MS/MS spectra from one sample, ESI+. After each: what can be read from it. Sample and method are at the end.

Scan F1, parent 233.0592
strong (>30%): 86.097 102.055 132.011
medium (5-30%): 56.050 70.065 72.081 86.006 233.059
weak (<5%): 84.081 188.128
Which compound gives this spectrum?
Tentative composition C8H13N2O4S+. It comes off at 23 s.
Structure candidates for C8H12N2O4S [M+H]+, most likely first: NC(CCOC(=O)C1CSC=N1)C(=O)O (in silico), p=0.11; other, p=0.89
Annotated peaks: 56.050 = C3H6N+; 70.065 = C4H8N+; 72.081 = C4H10N+; 84.081 = C5H10N+; 86.006 = C3H4NS+; 86.097 = C5H12N+; 102.055 = C4H8NO2+; 132.011 = C4H6NO2S+; 233.059 = C8H13N2O4S+ (precursor)

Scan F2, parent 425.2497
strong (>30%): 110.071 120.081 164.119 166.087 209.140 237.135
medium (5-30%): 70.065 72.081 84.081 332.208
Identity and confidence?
Fragments with one fitting formula: 164.119 C9H14N3+, 120.081 C8H10N+, 110.071 C5H8N3+, 84.081 C5H10N+, 72.081 C4H10N+, 70.065 C4H8N+. Formula: undetermined. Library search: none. It comes off at 30 s.

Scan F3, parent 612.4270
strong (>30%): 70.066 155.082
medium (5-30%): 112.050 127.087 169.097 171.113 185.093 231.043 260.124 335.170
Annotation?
Fragments with one fitting formula: 169.097 C8H13N2O2+, 155.082 C7H11N2O2+, 127.087 C6H11N2O+, 112.050 C4H6N3O+, 70.066 C4H8N+. Formula: undetermined. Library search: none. It comes off at 30 s.

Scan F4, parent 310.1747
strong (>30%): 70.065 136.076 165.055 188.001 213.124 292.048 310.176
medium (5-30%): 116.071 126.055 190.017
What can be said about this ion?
Likely Pro-Pro-Pro, O=C(O)C1CCCN1C(=O)C1CCCN1C(=O)C1CCCN1 or a close isomer (C15H23N3O4, [M+H]+). Likely class: Polypeptides. It comes off at 28 s.
Structure candidates for C15H23N3O4 [M+H]+, most likely first: Pro-Pro-Pro, O=C(O)C1CCCN1C(=O)C1CCCN1C(=O)C1CCCN1, p=0.72; other, p=0.28
Annotated peaks: 70.065 = C4H8N+; 116.071 = C5H10NO2+; 126.055 = C6H8NO2+; 136.076 = C8H10NO+; 165.055 = C9H9O3+; 213.124 = C10H17N2O3+; 310.176 = C15H24N3O4+ (precursor)

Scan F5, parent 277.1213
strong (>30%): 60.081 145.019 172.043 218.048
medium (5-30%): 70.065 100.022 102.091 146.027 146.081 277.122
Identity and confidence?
Neutral losses: C3H9N to 218.048. Formula candidates: C11H21N2O4S+ (95% of fragment height). Top candidate: [M+H]+ of C11H20N2O4S. Under C11H21N2O4S+: fragments: 218.048 C8H12NO4S+, 172.043 C7H10NO2S+, 146.081 C6H12NO3+, 146.027 C5H8NO2S+, 102.091 C5H12NO+, 100.022 C4H6NS+, 70.065 C4H8N+, 60.081 C3H10N+. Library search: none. It comes off at 24 s.

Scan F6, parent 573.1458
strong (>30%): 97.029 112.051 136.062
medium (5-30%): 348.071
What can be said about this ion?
[M+H]+ of C19H25N8O11P; a weak lead is Nc1ccn(C2OC(CO)C(O)C2OP(=O)(O)OCC2OC(n3cnc4c(N)ncnc43)C(O)C2O)c(=O)n1 or something close to it. It comes off at 24 s.
Structure candidates for C19H25N8O11P [M+H]+, most likely first: Nc1ccn(C2OC(COP(=O)(O)OC3C(CO)OC(n4cnc5c(N)ncnc54)C3O)C(O)C2O)c(=O)n1, p=0.30; Nc1ccn(C2OC(CO)C(O)C2OP(=O)(O)OCC2OC(n3cnc4c(N)ncnc43)C(O)C2O)c(=O)n1, p=0.14; CpA, Nc1ccn(C2OC(CO)C(OP(=O)(O)OCC3OC(n4cnc5c(N)ncnc54)C(O)C3O)C2O)c(=O)n1, p=0.12; Nc1ccn(C2OC(COP(=O)(O)OC3C(O)C(CO)OC3n3cnc4c(N)ncnc43)C(O)C2O)c(=O)n1, p=0.07; other, p=0.37
Annotated peaks: 97.029 = C5H5O2+; 112.051 = C4H6N3O+; 136.062 = C5H6N5+

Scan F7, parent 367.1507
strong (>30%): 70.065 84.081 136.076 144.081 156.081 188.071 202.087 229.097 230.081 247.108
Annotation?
Formula candidates: C17H23N2O7+ (97% of fragment height). Top candidate: [M+H]+ of C17H22N2O7. Under C17H23N2O7+: fragment formulas: 247.108 C13H15N2O3+, 230.081 C13H12NO3+, 229.097 C13H13N2O2+, 202.087 C12H12NO2+, 188.071 C11H10NO2+, 156.081 C11H10N+, 144.081 C10H10N+, 136.076 C8H10NO+, 84.081 C5H10N+, 70.065 C4H8N+. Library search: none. It comes off at 27 s.

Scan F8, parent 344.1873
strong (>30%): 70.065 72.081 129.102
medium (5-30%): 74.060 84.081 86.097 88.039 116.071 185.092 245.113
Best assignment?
Fragments with one fitting formula: 129.102 C6H13N2O+, 116.071 C5H10NO2+, 88.039 C3H6NO2+, 86.097 C5H12N+, 84.081 C5H10N+, 74.060 C3H8NO+, 72.081 C4H10N+, 70.065 C4H8N+. Formula: undetermined. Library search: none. It comes off at 28 s.

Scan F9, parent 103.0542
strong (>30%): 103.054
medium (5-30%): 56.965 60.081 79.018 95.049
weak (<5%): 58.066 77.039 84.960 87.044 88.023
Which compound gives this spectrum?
Tentative composition C8H7+. May be an in-source fragment. It comes off at 29 s.

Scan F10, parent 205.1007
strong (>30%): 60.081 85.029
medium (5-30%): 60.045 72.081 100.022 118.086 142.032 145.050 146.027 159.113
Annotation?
Neutral losses: C3H9N to 146.027. Formula candidates: C8H17N2O2S+ (86% of fragment height). Top candidate: [M+H]+ of C8H16N2O2S. Under C8H17N2O2S+: main product ions: 159.113 C7H15N2O2+, 146.027 C5H8NO2S+, 142.032 C6H8NOS+, 118.086 C5H12NO2+, 100.022 C4H6NS+, 85.029 C4H5O2+, 72.081 C4H10N+, 60.081 C3H10N+, 60.045 C2H6NO+. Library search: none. It comes off at 21 s.

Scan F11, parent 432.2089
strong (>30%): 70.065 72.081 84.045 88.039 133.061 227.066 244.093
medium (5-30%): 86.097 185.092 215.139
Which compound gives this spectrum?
C17H30N5O8+; most likely C17H29N5O8 as [M+H]+. No structure assigned. It comes off at 27 s.
Structure candidates for C17H29N5O8 [M+H]+, most likely first: CC(NC(=O)C(CCC(N)=O)NC(=O)C(N)CC(=O)O)C(=O)NC(C(=O)O)C(C)C (in silico), p=0.15; other, p=0.85
Annotated peaks: 70.065 = C4H8N+; 72.081 = C4H10N+; 84.045 = C4H6NO+; 86.097 = C5H12N+; 88.039 = C3H6NO2+; 133.061 = C4H9N2O3+; 185.092 = C8H13N2O3+; 215.139 = C10H19N2O3+; 227.066 = C9H11N2O5+; 244.093 = C9H14N3O5+

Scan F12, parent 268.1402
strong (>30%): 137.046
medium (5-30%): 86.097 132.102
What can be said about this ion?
C11H18N5O3+; most likely C11H17N5O3 as [M+H]+. No structure assigned. It comes off at 20 s.
Annotated peaks: 86.097 = C5H12N+; 132.102 = C6H14NO2+; 137.046 = C5H5N4O+

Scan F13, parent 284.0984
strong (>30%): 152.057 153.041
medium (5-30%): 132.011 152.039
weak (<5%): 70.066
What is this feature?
[M+H]+ of C10H13N5O5; best candidate, uncertain: Guanosine, Nc1nc2c(ncn2C2OC(CO)C(O)C2O)c(=O)[nH]1. Likely class: Purine nucleosides. It comes off at 23 s.
Structure candidates for C10H13N5O5 [M+H]+, most likely first: Guanosine, Nc1nc2c(ncn2C2OC(CO)C(O)C2O)c(=O)[nH]1, p=0.65; other, p=0.35
Annotated peaks: 70.066 = C4H8N+; 152.057 = C5H6N5O+; 153.041 = C5H5N4O2+

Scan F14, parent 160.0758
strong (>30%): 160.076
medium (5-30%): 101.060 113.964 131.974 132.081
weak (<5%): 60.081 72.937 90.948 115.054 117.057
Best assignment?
The ion is C10H10NO+. It comes off at 26 s.

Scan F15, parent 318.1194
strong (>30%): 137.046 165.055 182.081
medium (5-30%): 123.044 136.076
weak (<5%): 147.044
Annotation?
Formula candidates: C14H24NO3S2+ (94% of fragment height); C14H16N5O4+ (91% of fragment height). Top candidate: [M+H]+ of C14H23NO3S2. Under C14H24NO3S2+: main product ions: 182.081 C9H12NO3+, 165.055 C9H9O3+, 147.044 C9H7O2+, 137.046 C5H13S2+, 136.076 C8H10NO+, 123.044 C7H7O2+. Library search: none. It comes off at 21 s.
